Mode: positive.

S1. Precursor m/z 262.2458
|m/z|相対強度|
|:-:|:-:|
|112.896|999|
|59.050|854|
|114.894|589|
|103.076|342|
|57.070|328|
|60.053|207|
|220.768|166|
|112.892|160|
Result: The ion is C15H33O3+. What was isolated is the M+1 isotope of that ion. Elutes at 1123 s. Collision energy 35.

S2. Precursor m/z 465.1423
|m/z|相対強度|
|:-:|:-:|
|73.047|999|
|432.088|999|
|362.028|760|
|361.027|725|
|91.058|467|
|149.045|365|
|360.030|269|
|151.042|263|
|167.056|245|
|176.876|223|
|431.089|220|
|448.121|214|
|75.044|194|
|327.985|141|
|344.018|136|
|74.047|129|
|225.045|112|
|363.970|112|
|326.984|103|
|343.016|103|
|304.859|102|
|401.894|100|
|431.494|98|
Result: Reads as metal adduct ion. Elutes at 1124 s. Collision energy 35.

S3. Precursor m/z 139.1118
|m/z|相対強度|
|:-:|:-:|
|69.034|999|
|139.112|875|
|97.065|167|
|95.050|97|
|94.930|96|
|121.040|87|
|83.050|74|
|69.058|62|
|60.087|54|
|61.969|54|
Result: Tentatively Isophorone, CC1=CC(=O)CC(C)(C)C1 (C9H14O, [M+H]+). Elutes at 1123 s. Collision energy 35.
Peak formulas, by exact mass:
- 69.034: C4H5O+ loss of C5H10
- 83.050: C5H7O+ loss of C4H8
- 95.050: C6H7O+ loss of C3H8
- 97.065: C6H9O+ loss of C3H6
- 139.112: precursor
Candidates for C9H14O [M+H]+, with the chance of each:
- 0.52 Isophorone, CC1=CC(=O)CC(C)(C)C1
- 0.07 3,4,5-trimethylcyclohex-2-en-1-one, CC1=CC(=O)CC(C)C1C
- 0.05 4-ethyl-3,4-dimethylcyclopent-2-en-1-one, CCC1(C)CC(=O)C=C1C
- 0.03 5-ethyl-3-methylcyclohex-2-en-1-one, CCC1CC(=O)C=C(C)C1
- 0.33 something else

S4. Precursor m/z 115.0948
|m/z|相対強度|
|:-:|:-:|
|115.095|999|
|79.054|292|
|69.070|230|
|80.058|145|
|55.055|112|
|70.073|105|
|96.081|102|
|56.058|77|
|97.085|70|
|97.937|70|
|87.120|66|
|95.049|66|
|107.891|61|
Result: Tentatively Caprolactam, OC1=NCCCCC1 (C6H11NO, [M+H]+). What was isolated is the M+1 isotope of that ion. The spectrum may be mixed. Elutes at 1126 s. Collision energy 35.

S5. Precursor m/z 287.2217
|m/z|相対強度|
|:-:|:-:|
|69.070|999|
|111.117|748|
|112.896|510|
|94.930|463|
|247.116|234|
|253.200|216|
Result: [M+H]+ of C16H30O4, probably 2,2,4-Trimethyl-1,3-pentadienol diisobutyrate, CC(C)C(=O)OCC(C)(C)C(OC(=O)C(C)C)C(C)C. Elutes at 1124 s. Collision energy 35.
Peak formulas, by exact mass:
- 69.070: C5H9+
- 111.117: C8H15+ loss of C8H16O4
Candidates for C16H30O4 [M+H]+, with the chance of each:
- 0.87 2,2,4-Trimethyl-1,3-pentadienol diisobutyrate, CC(C)C(=O)OCC(C)(C)C(OC(=O)C(C)C)C(C)C
- 0.13 something else

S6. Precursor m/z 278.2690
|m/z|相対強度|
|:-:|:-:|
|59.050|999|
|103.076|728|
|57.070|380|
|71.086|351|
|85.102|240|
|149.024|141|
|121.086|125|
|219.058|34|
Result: Tentatively 1-[2-(2-methoxyethoxy)ethoxy]decane, CCCCCCCCCCOCCOCCOC or a related isomer (C15H32O3, [M+NH4]+). Likely class: Organooxygen compounds. Elutes at 1125 s. Collision energy 35.
Peak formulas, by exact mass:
- 57.070: C4H9+
- 59.050: C3H7O+
- 71.086: C5H11+
- 85.102: C6H13+ loss of C9H23NO3
- 103.076: C5H11O2+ loss of C10H25NO
- 121.086: C5H13O3+ loss of C10H23N
Candidates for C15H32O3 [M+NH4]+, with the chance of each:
- 0.52 1-[2-(2-methoxyethoxy)ethoxy]decane, CCCCCCCCCCOCCOCCOC
- 0.04 2-(1-decoxypropan-2-yloxy)ethanol, CCCCCCCCCCOCC(C)OCCO
- 0.44 something else

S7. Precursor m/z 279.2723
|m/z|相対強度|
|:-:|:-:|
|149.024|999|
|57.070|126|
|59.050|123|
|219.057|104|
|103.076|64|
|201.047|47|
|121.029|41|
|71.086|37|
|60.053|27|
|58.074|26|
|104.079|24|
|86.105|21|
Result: The ion is C15H36NO3+. What was isolated is the M+1 isotope of that ion. The spectrum may be mixed. Elutes at 1126 s. Collision energy 35.

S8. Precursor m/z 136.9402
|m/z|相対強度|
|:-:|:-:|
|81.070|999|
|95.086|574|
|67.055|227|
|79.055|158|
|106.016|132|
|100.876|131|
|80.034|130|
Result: Not annotated. The spectrum may be mixed. Elutes at 1125 s. Collision energy 35.

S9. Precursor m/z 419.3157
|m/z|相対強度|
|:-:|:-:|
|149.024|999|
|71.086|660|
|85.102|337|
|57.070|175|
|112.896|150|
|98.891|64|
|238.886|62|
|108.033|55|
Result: Formula candidates: C26H43O4+ (score 0.87, explains 71%). Assuming C26H43O4+: assigned ions: 149.024 C8H5O3+, 85.102 C6H13+, 71.086 C5H11+, 57.070 C4H9+. Elutes at 1123 s. Collision energy 35.

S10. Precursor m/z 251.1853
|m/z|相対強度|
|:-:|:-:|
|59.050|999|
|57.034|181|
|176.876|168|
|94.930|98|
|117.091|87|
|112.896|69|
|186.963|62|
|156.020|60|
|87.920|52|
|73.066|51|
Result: Tentatively Tetrapropylene glycol, CC(O)COC(C)COC(C)COC(C)CO (C12H26O5, [M+H]+). Likely class: Organooxygen compounds. Elutes at 1124 s. Collision energy 35.
Peak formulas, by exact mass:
- 57.034: C3H5O+ loss of C9H22O4
- 59.050: C3H7O+ loss of C9H20O4
- 73.066: C4H9O+ loss of C8H18O4
- 117.091: C6H13O2+ loss of C6H14O3
Candidates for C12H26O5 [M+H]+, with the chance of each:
- 0.52 Tetrapropylene glycol, CC(O)COC(C)COC(C)COC(C)CO
- 0.06 CC(O)COC(C)COCC(C)OCC(C)O
- 0.05 1-[2-[2-(2-hydroxypropoxy)propoxy]propoxy]propan-2-ol, CC(O)COCC(C)OCC(C)OCC(C)O
- 0.05 CC(O)COCC(C)OC(C)COCC(C)O
- 0.05 3-[3-[3-(3-hydroxypropoxy)propoxy]propoxy]propan-1-ol, OCCCOCCCOCCCOCCCO
- 0.27 something else

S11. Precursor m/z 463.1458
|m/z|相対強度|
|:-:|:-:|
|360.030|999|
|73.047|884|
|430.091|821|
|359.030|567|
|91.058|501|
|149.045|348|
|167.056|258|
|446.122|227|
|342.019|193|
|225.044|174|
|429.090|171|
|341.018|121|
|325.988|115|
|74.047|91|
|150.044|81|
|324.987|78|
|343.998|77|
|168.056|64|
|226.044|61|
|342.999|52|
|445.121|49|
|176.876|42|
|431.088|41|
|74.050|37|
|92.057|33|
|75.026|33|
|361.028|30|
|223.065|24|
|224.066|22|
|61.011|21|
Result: Reads as siloxane background ion. Elutes at 1124 s. Collision energy 35.

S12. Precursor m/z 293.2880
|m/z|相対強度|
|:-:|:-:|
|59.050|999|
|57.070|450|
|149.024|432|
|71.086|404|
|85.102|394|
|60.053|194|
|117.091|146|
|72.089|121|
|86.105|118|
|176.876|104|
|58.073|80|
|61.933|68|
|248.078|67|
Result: C16H38NO3+; most likely C16H34O3 as [M+NH4]+. No structure assigned. What was isolated is the M+1 isotope of that ion. Elutes at 1125 s. Collision energy 35.

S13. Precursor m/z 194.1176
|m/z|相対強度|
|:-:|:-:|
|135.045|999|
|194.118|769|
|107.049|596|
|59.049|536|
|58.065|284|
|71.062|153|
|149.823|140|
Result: Losses from the precursor: C3H9N to 135.045. Elutes at 1123 s. Collision energy 35.

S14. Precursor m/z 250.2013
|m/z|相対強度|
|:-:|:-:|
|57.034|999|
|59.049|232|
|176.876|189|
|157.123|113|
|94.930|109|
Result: Ion formula probably C12H28NO4+. Elutes at 1125 s. Collision energy 35.
Peak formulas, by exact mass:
- 57.034: C3H5O+ loss of C9H23NO3
- 59.049: C3H7O+ loss of C9H21NO3
- 157.123: C9H17O2+ loss of C3H11NO2
Candidates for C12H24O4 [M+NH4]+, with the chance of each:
- 0.31 C=CCOCC(C)OCC(C)OCC(C)O
- 0.05 2-[2-(2-prop-2-enoxypropoxy)propoxy]propan-1-ol, C=CCOC(C)COC(C)COC(C)CO
- 0.64 something else

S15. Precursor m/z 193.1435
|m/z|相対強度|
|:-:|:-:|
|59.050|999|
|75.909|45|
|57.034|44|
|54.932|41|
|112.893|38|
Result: C9H21O4+; most likely C9H20O4 as [M+H]+. No structure assigned. Elutes at 1122 s. Collision energy 35.
Peak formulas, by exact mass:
- 57.034: C3H5O+ loss of C6H16O3
- 59.050: C3H7O+ loss of C6H14O3
Candidates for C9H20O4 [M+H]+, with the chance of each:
- 0.28 2-[2-(2-hydroxypropoxy)propoxy]propan-1-ol, CC(O)COC(C)COC(C)CO
- 0.11 3-[3-(3-hydroxypropoxy)propoxy]propan-1-ol, OCCCOCCCOCCCO
- 0.04 CC(CO)OCCCOCCCO (in silico)
- 0.57 something else

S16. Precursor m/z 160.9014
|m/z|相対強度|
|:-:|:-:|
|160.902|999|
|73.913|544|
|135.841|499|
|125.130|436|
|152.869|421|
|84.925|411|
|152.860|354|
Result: Reads as inorganic or metal-containing ion. Elutes at 1124 s. Collision energy 35.

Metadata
Sample origin: Vibrio cholerae
MS platform: Thermo Fusion Orbitrap
Study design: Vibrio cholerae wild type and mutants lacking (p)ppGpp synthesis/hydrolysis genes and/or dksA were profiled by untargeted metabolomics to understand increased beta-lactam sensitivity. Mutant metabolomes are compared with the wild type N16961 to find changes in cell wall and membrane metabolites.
Sample: method: hilic pos; material: bacterial cells; strain: N16961 background
Data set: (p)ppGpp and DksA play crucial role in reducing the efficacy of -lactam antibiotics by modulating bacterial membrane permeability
